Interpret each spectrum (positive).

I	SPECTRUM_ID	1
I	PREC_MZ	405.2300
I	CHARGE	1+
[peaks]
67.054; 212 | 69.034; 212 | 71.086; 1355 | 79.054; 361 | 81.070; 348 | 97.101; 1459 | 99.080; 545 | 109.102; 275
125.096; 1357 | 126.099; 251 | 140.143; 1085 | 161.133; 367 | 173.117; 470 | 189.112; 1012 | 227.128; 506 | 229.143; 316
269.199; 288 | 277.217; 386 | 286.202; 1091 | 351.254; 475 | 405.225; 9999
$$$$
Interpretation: Small ions: 173.117 C9H17O3+, 161.133 C12H17+, 140.143 C9H18N+, 125.096 C8H13O+, 109.102 C8H13+, 99.080 C6H11O+, 97.101 C7H13+, 81.070 C6H9+, 79.054 C6H7+, 71.086 C5H11+, 69.034 C4H5O+, 67.054 C5H7+. No formula scored well. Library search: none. Retention 307 s.

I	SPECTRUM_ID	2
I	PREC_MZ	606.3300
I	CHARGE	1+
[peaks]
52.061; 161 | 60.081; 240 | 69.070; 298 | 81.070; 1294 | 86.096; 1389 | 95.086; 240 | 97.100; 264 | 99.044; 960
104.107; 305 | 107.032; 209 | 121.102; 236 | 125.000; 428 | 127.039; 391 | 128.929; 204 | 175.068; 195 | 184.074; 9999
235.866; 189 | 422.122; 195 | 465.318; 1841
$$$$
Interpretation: Small ions: 99.044 C5H7O2+, 86.096 C5H12N+, 81.070 C6H9+. No formula scored well. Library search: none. Retention 411 s.

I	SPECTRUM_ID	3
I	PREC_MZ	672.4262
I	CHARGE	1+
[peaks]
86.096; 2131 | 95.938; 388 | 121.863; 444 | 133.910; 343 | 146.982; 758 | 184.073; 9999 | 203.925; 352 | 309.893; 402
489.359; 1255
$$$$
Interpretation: Small ions: 86.096 C5H12N+. Tentative formulas, best first: C42H58NO6+ 0.21. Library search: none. Retention 424 s.

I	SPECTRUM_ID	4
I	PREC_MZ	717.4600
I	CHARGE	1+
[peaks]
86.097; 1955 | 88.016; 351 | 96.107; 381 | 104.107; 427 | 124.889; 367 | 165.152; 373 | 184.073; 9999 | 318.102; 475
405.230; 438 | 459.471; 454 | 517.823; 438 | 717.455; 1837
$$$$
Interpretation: Small ions: 86.097 C5H12N+. Tentative formulas, best first: C40H66N2O7P+ 0.13. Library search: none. Retention 429 s.

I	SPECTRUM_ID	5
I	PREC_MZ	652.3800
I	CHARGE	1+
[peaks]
51.930; 162 | 57.070; 207 | 60.081; 183 | 63.074; 141 | 71.086; 309 | 81.070; 2385 (C6H9+) | 85.101; 199 | 86.096; 1034 (C5H12N+)
95.085; 268 | 99.044; 234 | 109.102; 199 | 111.045; 186 | 125.000; 388 | 127.075; 276 | 145.087; 219 | 184.073; 9999 (C5H15NO4P+)
185.076; 1741 | 248.231; 189 | 425.853; 172 | 467.382; 1380 | 468.378; 213
$$$$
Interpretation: A weak lead: PS 25:1;O, C31H58NO11P, [M+H]+. Retention 445 s.

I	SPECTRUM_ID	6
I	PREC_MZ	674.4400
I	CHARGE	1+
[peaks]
86.097; 1927 (C5H12N+) | 89.060; 1477 | 104.107; 413 (C5H14NO+) | 125.000; 375 | 133.087; 363 | 184.073; 9999 (C5H15NO4P+) | 349.099; 467 | 358.120; 431 (C19H21NO4P+)
485.733; 375 | 543.322; 381
$$$$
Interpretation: A weak lead: PS 29:1, C35H66NO10P, [M+H-H2O]+. Retention 455 s.

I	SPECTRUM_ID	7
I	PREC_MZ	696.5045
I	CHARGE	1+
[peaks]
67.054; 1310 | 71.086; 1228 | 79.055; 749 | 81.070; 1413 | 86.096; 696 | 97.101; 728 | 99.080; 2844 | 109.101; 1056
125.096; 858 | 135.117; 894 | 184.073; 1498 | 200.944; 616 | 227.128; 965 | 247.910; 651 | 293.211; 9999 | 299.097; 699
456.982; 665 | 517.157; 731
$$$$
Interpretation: Tentative formulas, best first: C39H70NO9+ 0.80. The first would be C39H69NO9 as [M+H]+. Under C39H70NO9+: peaks explained: 293.211 C18H29O3+, 227.128 C12H19O4+, 135.117 C10H15+, 125.096 C8H13O+, 109.101 C8H13+, 99.080 C6H11O+, 97.101 C7H13+, 86.096 C5H12N+, 81.070 C6H9+, 79.055 C6H7+, 71.086 C5H11+, 67.054 C5H7+. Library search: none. Retention 465 s.

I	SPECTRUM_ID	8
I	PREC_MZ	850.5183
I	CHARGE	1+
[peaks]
51.910; 549 | 86.097; 5825 (C5H12N+) | 123.094; 803 | 140.068; 1471 (C5H11NNaO2+) | 146.982; 902 (C2H5NaO4P+) | 162.931; 734 | 184.073; 9999 | 667.455; 3606
696.684; 917 | 711.627; 911 | 715.680; 802
$$$$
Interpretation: Tentative composition C44H78NNaO11P+. Retention 483 s.

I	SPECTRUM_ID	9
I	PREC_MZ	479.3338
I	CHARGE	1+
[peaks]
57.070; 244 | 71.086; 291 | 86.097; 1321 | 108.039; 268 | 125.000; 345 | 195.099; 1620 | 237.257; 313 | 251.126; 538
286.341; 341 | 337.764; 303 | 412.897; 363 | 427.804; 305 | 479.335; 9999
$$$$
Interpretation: Small ions: 86.097 C5H12N+, 71.086 C5H11+, 57.070 C4H9+. Possible markers: 86.097 (leucine or isoleucine immonium). No formula scored well. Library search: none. Retention 496 s.

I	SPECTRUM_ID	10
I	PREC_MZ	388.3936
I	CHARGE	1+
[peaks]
57.052; 574 | 58.066; 1005 (C3H8N+) | 63.905; 543 | 91.054; 4465 (C7H7+) | 96.894; 582 | 170.172; 829 | 184.889; 1433 | 223.116; 718
258.984; 802 | 296.332; 757 (C20H42N+ (loss of C7H8)) | 357.379; 660 | 388.393; 9999 (precursor)
$$$$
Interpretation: N-Benzyldimethylstearyl ammonium, CCCCCCCCCCCCCCCCCC[N+](C)(C)Cc1ccccc1 or a close isomer (C27H50N, [M]+). A better scan would help confirm this. Retention 506 s.
Ranked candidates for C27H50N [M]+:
  N-Benzyldimethylstearyl ammonium, CCCCCCCCCCCCCCCCCC[N+](C)(C)Cc1ccccc1 0.90
  other 0.10

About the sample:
Sample origin: Mus musculus
Acquired on: Q Exactive
Preparation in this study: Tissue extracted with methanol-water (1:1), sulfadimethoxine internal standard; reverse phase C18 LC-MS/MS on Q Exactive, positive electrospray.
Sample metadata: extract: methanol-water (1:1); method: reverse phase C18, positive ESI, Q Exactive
Title: ABX 3D Mouse Plates 1-16
Repository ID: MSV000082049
